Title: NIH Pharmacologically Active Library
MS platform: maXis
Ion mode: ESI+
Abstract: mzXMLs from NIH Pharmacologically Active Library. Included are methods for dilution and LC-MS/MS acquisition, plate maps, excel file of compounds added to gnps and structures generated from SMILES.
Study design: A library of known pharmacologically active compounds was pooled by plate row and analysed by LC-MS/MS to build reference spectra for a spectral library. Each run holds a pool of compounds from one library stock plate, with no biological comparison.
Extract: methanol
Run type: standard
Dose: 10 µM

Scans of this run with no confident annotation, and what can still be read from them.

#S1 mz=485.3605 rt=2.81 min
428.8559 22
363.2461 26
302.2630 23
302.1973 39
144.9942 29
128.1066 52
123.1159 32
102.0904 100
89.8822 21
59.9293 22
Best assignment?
Ion formula probably C26H49N2O6+. A better scan would help confirm this.

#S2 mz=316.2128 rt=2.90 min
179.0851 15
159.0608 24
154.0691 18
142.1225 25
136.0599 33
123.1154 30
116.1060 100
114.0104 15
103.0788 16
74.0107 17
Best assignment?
Ion formula probably C16H30NO5+. A better scan would help confirm this. Much of the strong signal is not assigned to this ion.

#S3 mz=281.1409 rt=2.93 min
171.0977 19
145.0661 11 C10H9O+
145.0470 23
144.0778 10
115.0579 10
111.0707 10
110.0933 10
110.0702 100 C5H8N3+ histidine immonium
94.0217 10
93.0433 21 C5H5N2+
Identity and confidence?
Likely Histidine beta naphthylamide, NC(Cc1cnc[nH]1)C(=O)Nc1ccc2ccccc2c1 (C16H16N4O, [M+H]+). Class: Carboxylic acids and derivatives. Confidence 0.83.
Possible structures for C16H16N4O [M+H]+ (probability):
- Histidine beta naphthylamide, NC(Cc1cnc[nH]1)C(=O)Nc1ccc2ccccc2c1 0.83
- other 0.17

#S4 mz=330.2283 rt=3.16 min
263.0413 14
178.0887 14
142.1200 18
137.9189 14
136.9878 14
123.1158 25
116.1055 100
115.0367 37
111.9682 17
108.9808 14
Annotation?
Ion formula probably C17H32NO5+.

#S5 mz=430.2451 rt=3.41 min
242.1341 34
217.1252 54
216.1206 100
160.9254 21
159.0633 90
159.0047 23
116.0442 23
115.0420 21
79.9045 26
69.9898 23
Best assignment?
Ion formula C21H36NO8+; adduct and structure open. A better scan would help confirm this. Much of the strong signal is not assigned to this ion.

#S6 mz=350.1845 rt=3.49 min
325.8706 11
244.1570 10
224.8761 13
143.1022 14
121.0796 10
120.0794 100 C8H10N+ from *CCc1ccc(N)cc1
119.9227 11
105.8885 12
103.0546 30 C8H7+
61.9491 10
What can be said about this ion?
Likely Nc1ccc(CCN2CCN(c3cccc(C(F)(F)F)c3)CC2)cc1 (C19H22F3N3, [M+H]+). Class: Diazinanes. Confidence 0.83.
Possible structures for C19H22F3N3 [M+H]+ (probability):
- Nc1ccc(CCN2CCN(c3cccc(C(F)(F)F)c3)CC2)cc1 0.83
- other 0.17

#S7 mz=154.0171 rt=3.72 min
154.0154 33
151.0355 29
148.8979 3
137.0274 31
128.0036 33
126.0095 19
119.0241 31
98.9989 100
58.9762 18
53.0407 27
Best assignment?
Ion formula probably C6H5ClN3+. A better scan would help confirm this. Much of the strong signal is not assigned to this ion.

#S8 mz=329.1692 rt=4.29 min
283.1383 40
242.0605 50 C14H12NOS+ loss of C5H13N
228.0390 41
219.0906 49
210.1121 47
186.0585 35
184.1115 42 C13H14N+
163.1500 34
159.0775 48
100.1132 100 C6H14N+
Annotation?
[M+H]+ of C19H24N2OS; best candidate, uncertain: Levomepromazine, COc1ccc2c(c1)N(CC(C)CN(C)C)c1ccccc1S2. Class: Benzothiazines. Confidence 0.56.
Possible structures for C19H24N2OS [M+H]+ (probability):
- Levomepromazine, COc1ccc2c(c1)N(CC(C)CN(C)C)c1ccccc1S2 0.56
- other 0.44

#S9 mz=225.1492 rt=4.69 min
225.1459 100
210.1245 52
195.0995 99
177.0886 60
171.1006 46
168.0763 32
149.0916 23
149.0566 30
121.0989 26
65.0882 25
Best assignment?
Ion formula probably C13H21O3+. A better scan would help confirm this. Much of the strong signal is not assigned to this ion.

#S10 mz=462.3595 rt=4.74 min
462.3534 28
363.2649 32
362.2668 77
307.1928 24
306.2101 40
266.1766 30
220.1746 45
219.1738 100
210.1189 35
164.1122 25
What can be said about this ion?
Ion formula probably C28H48NO4+. Much of the strong signal is not assigned to this ion.

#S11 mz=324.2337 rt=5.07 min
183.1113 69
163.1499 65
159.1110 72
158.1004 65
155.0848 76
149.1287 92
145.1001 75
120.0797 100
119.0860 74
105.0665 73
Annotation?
Ion formula probably C22H30NO+. This ion alone may not settle the call. Much of the strong signal is not assigned to this ion.

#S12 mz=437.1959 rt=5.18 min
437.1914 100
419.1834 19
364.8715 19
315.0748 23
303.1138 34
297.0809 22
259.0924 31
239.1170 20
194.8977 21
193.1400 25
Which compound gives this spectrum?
Ion formula probably C24H30NaO6+. This ion alone may not settle the call. Much of the strong signal is not assigned to this ion.

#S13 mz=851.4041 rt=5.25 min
808.0212 9
594.7719 8
461.0104 11
439.1996 9
438.1944 32
437.1902 100
387.2757 7 C21H39O6+
319.2578 8 C19H36NaO2+
296.7039 7
246.9174 7
What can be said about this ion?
Ion formula probably C48H60NaO12+. A better scan would help confirm this. Confidence 0.77.
Possible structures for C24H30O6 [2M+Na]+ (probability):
- Eplerenone, COC(=O)C1CC2=CC(=O)CCC2(C)C23OC2CC2(C)C(CCC24CCC(=O)O4)C13 0.30
- other 0.70

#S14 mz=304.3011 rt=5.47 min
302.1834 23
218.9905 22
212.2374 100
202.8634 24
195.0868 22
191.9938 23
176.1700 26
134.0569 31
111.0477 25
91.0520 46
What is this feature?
Ion formula C21H38N+; adduct and structure open. Much of the strong signal is not assigned to this ion.

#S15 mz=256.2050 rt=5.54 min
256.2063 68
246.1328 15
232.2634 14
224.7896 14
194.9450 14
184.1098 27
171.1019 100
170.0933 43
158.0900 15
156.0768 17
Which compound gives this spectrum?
Ion formula probably C18H26N+. Much of the strong signal is not assigned to this ion.

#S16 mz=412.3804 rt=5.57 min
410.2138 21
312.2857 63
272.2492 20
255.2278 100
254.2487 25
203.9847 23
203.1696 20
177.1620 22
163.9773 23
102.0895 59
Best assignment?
Ion formula probably C25H50NO3+. A better scan would help confirm this. Much of the strong signal is not assigned to this ion.

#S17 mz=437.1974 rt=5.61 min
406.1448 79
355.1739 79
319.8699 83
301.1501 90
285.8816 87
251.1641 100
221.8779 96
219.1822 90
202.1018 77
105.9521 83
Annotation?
Ion formula probably C24H30NaO6+. This ion alone may not settle the call. Much of the strong signal is not assigned to this ion.

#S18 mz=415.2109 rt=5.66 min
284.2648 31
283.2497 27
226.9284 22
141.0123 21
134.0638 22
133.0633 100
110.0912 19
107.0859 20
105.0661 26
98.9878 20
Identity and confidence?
Ion formula probably C24H31O6+. A better scan would help confirm this. Much of the strong signal is not assigned to this ion.

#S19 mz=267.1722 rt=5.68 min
207.0694 7
188.0703 7
165.9535 8
163.0357 10
155.0690 10
147.0676 7
138.0640 9
113.9611 9
100.9912 8
98.9826 100 H4O4P+
Which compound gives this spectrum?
Ion C12H28O4P+, likely [M+H]+ of C12H27O4P; structure open. Class: Organic phosphoric acids and derivatives. Confidence 0.86.
Possible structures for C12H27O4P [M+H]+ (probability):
- Tributyl phosphate, CCCCOP(=O)(OCCCC)OCCCC 0.11
- other 0.89

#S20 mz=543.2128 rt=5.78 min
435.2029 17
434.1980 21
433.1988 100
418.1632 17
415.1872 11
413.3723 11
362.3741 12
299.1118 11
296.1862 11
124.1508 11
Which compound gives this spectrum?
Ion formula probably C28H37ClNaO7+. This ion alone may not settle the call.

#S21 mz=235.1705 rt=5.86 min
235.1674 42 precursor
185.0747 13
180.1096 20
179.1061 100 C11H15O2+ loss of C4H8
165.0599 11
151.0382 10
145.0614 10
107.0476 19 C7H7O+
98.9759 11
91.0617 11
Annotation?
Ion formula probably C15H23O2+. Confidence 0.60.
Possible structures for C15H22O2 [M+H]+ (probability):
- Petasol, C=C(C)C1CC2(C)C(=CC1=O)CCC(O)C2C 0.14
- CCC1=CC2C(=CC(=O)OC(C)(C)C)CC2C1 0.04
- other 0.82

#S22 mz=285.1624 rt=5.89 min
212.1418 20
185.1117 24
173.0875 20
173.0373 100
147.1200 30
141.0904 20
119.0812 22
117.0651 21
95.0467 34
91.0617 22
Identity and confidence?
Ion formula C15H26O3P+; adduct and structure open. A better scan would help confirm this. Much of the strong signal is not assigned to this ion.

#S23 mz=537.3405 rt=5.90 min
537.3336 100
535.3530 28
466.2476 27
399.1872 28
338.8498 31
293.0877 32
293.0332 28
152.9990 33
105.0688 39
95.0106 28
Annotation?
Ion formula probably C28H50NaO8+. A better scan would help confirm this. Much of the strong signal is not assigned to this ion.

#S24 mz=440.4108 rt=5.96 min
440.4125 25 precursor
341.3199 21
340.3189 77 C21H42NO2+
301.2959 9
300.2855 12 C18H38NO2+
285.1717 9
284.2667 19
283.2616 100 C18H35O2+
102.0906 26 C5H12NO+
95.0843 11 C7H11+
Annotation?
Ion C27H54NO3+, likely [M+H]+ of C27H53NO3; structure open. Class: Fatty Acyls. Confidence 0.89.
Possible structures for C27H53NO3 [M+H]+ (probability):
- CCCCCCCCCCCCCCCC(=O)OCCN1C(C)(C)CC(O)CC1(C)C (in silico) 0.21
- other 0.79

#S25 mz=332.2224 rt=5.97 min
332.2267 28
314.2118 100 C20H28NO2+ loss of H2O
287.2184 14
286.2143 50 C19H28NO+ loss of CH2O2
271.1869 36
270.1867 27 C18H24NO+ loss of C2H6O2
256.1635 20
243.1618 17
240.2749 18
216.1288 14
What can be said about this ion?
Ion formula probably C20H30NO3+. Confidence 0.83.

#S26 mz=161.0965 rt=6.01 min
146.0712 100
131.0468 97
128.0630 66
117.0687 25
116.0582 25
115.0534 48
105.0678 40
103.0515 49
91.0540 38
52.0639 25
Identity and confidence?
Ion formula probably C11H13O+.

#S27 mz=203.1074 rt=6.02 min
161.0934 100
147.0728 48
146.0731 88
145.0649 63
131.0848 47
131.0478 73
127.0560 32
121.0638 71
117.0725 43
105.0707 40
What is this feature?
Ion formula probably C13H15O2+. Much of the strong signal is not assigned to this ion.

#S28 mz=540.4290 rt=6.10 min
366.3317 6 C23H44NO2+
342.3267 10
341.3235 18
340.3202 100 C21H42NO2+
285.2631 10
284.2633 15
283.2608 86 C18H35O2+
124.1192 7
123.1153 21 C9H15+
102.0910 55 C5H12NO+
Identity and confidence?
Ion C31H58NO6+, likely [M+H]+ of C31H57NO6; structure open. Class: Fatty Acyls. Confidence 0.78.
Possible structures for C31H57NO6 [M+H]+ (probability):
- CCCCCCCCCCCCCCCC(=O)OCCN1C(C)(C)CC(OC(=O)CCC(=O)O)CC1(C)C (in silico) 0.23
- other 0.77

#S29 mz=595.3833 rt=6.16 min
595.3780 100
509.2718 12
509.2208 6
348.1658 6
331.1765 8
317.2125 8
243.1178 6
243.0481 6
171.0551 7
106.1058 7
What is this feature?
Ion formula probably C33H55O9+. A better scan would help confirm this.

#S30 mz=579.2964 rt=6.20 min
520.2130 11
366.8931 10
365.2556 11 C18H37O7+
319.1529 10
302.1414 28
301.1391 100
280.2921 12
249.1805 10 C14H26NaO2+
188.0784 10
125.1041 10
Best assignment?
Ion formula probably C32H44NaO8+. A better scan would help confirm this. Confidence 0.85.

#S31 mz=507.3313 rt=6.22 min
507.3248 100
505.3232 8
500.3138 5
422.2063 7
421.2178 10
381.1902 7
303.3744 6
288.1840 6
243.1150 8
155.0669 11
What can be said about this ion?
Ion formula probably C29H47O7+. A better scan would help confirm this.

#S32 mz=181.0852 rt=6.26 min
152.0568 16
127.9383 15
124.9527 12
121.0851 12
108.0562 13
107.0483 100 C7H7O+ loss of C3H6O2
105.0545 18 C4H9O3+ loss of C6H4
103.0465 16
101.9475 18
75.0004 16
Annotation?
Ion formula probably C10H13O3+. Confidence 0.64.

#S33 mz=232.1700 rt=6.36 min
232.1686 93 precursor
218.1518 13 C14H20NO+ loss of CH2
217.1431 64
216.1365 100 C14H18NO+ loss of CH4
207.0847 14
206.8001 10
202.1207 22 C13H16NO+ loss of C2H6
186.0877 11
147.1123 9
116.9638 9
What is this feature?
Ion formula probably C15H22NO+. Confidence 0.87.

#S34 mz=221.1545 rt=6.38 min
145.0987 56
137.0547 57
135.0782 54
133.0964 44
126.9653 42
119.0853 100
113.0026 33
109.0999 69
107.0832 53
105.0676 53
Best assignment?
Ion formula probably C14H21O2+. Much of the strong signal is not assigned to this ion.
